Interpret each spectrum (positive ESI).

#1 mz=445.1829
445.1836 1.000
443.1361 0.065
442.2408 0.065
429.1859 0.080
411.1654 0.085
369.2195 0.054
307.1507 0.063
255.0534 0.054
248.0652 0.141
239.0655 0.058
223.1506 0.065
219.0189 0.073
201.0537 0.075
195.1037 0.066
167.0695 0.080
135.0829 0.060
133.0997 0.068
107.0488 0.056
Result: Ion formula probably C22H30NaO8+. Another ion of the same compound would help confirm this. It comes off at 4.1 min.

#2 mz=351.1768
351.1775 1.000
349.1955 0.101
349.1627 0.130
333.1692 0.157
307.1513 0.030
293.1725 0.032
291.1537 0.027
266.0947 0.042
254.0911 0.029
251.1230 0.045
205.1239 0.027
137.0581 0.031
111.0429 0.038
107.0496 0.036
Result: The ion is C17H28NaO6+. This scan alone may not settle the call. It comes off at 4.3 min.

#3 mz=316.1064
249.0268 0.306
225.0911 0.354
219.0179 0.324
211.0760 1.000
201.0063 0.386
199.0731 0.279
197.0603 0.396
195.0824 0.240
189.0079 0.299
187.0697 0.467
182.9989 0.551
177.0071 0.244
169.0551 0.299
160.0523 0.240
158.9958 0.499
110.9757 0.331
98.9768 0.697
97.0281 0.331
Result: No confident formula. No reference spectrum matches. It comes off at 4.7 min.

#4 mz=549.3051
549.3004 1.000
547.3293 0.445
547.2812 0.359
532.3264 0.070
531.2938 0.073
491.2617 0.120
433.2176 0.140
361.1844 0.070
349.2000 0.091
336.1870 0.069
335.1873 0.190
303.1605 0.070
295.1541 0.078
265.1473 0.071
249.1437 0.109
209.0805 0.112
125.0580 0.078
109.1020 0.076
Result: Ion formula probably C29H42N4NaO5+. Another ion of the same compound would help confirm this. It comes off at 5.5 min.
Fragment ions: 549.3004 precursor; 531.2938 C29H40N4NaO4+ (loss of H2O); 433.2176 C23H30N4NaO3+; 265.1473 C18H19NO+•; 249.1437 C10H21N2O5+; 125.0580 C5H10NaO2+; 109.1020 C8H13+

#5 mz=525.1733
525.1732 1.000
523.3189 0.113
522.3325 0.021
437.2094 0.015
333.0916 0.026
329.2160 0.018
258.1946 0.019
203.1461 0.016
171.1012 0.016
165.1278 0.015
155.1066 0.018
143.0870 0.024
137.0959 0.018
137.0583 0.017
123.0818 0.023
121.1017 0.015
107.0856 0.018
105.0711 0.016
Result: Ion formula probably C26H30NaO10+. It comes off at 6.7 min.

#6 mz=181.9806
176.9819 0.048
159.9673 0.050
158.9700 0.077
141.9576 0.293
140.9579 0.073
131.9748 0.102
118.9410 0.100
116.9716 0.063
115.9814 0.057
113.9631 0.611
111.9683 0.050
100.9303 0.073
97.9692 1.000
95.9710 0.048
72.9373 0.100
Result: Likely inorganic or metal-containing ion. It comes off at 13.6 min.

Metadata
Organism: Homo sapiens
MS platform: maXis
Study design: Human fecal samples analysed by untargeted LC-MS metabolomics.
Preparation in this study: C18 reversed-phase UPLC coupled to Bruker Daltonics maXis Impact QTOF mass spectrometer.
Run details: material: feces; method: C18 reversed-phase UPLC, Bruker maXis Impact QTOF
Study: ONR - Human- QTOF
Keywords: human, fecal
Accession: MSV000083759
